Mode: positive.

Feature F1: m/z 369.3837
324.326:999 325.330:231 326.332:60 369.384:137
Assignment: [M+H]+ of C23H48N2O; probably Stearamidopropyl dimethylamine, CCCCCCCCCCCCCCCCCC(=O)NCCCN(C)C or a near isomer. Likely class: Fatty Acyls. Observed at 8.6 min.
Structure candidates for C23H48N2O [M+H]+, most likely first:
  Stearamidopropyl dimethylamine, CCCCCCCCCCCCCCCCCC(=O)NCCCN(C)C (0.80)
  not listed (0.20)
Peaks:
  369.384 C23H49N2O+ (precursor)
  324.326 C21H42NO+ (loss of C2H7N)

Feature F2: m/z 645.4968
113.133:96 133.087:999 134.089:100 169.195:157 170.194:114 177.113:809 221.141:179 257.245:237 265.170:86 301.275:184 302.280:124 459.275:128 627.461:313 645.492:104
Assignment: By mass alone: 169.195 C12H25+, 113.133 C8H17+. Candidate ion formulas, none certain: C35H70N2O6P+ (89% of fragment height). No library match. Observed at 8.6 min.

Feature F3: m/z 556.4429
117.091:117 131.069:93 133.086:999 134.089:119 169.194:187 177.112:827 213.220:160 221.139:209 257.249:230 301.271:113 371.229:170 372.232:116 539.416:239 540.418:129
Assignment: [M+NH4]+ of C28H58O9; a weak lead is Octaethylene glycol monododecyl ether, CCCCCCCCCCCCOCCOCCOCCOCCOCCOCCOCCOCCO or something close to it. Likely class: Organooxygen compounds. Observed at 8.6 min.
Structure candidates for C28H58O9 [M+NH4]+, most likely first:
  Octaethylene glycol monododecyl ether, CCCCCCCCCCCCOCCOCCOCCOCCOCCOCCOCCOCCO (0.60)
  not listed (0.40)
Peaks:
  539.416 C28H59O9+ (loss of NH3)
  371.229 C16H35O9+ (loss of C12H27N)
  301.271 C18H37O3+
  257.249 C16H33O2+
  221.139 C10H21O5+
  213.220 C14H29O+
  177.112 C8H17O4+
  169.194 C12H25+
  133.086 C6H13O3+
  131.069 C6H11O3+
  117.091 C6H13O2+

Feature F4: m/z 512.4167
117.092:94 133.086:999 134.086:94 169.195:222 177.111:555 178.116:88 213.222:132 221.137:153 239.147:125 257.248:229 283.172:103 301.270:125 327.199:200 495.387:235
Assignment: [M+NH4]+ of C26H54O8; a weak lead is Dodecylheptaglycol, CCCCCCCCCCCCOCCOCCOCCOCCOCCOCCOCCO or something close to it. Likely class: Organooxygen compounds. Observed at 8.7 min.
Structure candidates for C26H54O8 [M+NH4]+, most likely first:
  Dodecylheptaglycol, CCCCCCCCCCCCOCCOCCOCCOCCOCCOCCOCCO (0.64)
  not listed (0.36)
Peaks:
  495.387 C26H55O8+ (loss of NH3)
  327.199 C14H31O8+ (loss of C12H27N)
  283.172 C12H27O7+
  257.248 C16H33O2+
  239.147 C10H23O6+
  221.137 C10H21O5+
  213.222 C14H29O+
  177.111 C8H17O4+
  169.195 C12H25+
  133.086 C6H13O3+
  117.092 C6H13O2+

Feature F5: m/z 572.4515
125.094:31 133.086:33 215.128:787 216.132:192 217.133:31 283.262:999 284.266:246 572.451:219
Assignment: Ion formula probably C32H62NO7+. Observed at 8.7 min.
Structure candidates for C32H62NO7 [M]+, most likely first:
  CCCCCCCCCCCCCCCC(=O)OCC[N+](C)(CCO)CCOC(=O)CCCCCCCC(=O)O (in silico) (0.14)
  not listed (0.86)
Peaks:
  572.451 C32H62NO7+ (precursor)
  283.262 C18H35O2+
  215.128 C11H19O4+

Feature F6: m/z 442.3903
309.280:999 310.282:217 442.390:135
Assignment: Ion formula probably C26H52NO4+. A better scan would help confirm this. Observed at 8.7 min.
Peaks:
  442.390 C26H52NO4+ (precursor)
  309.280 C20H37O2+ (loss of C6H15NO2)

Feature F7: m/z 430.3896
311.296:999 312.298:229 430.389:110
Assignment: [M]+ of C25H52NO4; a weak lead is bis(2-hydroxyethyl)-methyl-(2-octadecanoyloxyethyl)azanium, CCCCCCCCCCCCCCCCCC(=O)OCC[N+](C)(CCO)CCO or something close to it. Observed at 8.8 min.
Structure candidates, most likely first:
  bis(2-hydroxyethyl)-methyl-(2-octadecanoyloxyethyl)azanium, CCCCCCCCCCCCCCCCCC(=O)OCC[N+](C)(CCO)CCO as [M]+ (0.62)
  2-(2-prop-2-enoxyethoxy)ethyl octadecanoate, C=CCOCCOCCOC(=O)CCCCCCCCCCCCCCCCC as [M+NH4]+ (0.04)
  2-[2-[2-(methylamino)ethoxy]ethoxy]ethyl octadecanoate, CCCCCCCCCCCCCCCCCC(=O)OCCOCCOCCNC as [M+H]+ (0.03)
  not listed (0.31)
Peaks:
  430.389 C25H52NO4+ (precursor)
  311.296 C20H39O2+ (loss of C5H13NO2)

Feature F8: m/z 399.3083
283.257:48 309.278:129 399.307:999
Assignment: [M+Na]+ of C21H44O5; a weak lead is 2-[2-[2-(2-tridecan-7-yloxyethoxy)ethoxy]ethoxy]ethanol, CCCCCCC(CCCCCC)OCCOCCOCCOCCO or something close to it. Likely class: Organooxygen compounds. This ion alone may not settle the call. Observed at 8.9 min.

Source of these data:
Source given for the study: Homo sapiens
Mass spectrometer: maXis
Material: child mattress dust
Health: no asthma
Project: Mattress Dust
Repository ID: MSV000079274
